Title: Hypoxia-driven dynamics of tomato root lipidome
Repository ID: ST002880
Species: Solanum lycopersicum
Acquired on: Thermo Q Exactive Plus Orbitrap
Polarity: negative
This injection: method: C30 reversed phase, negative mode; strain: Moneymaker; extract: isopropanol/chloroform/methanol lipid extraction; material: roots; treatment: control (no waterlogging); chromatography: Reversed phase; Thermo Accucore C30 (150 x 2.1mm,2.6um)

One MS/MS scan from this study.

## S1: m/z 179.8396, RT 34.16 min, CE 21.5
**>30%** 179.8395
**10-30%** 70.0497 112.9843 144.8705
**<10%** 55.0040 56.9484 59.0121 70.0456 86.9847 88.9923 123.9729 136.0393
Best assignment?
Reads as inorganic or metal-containing ion.
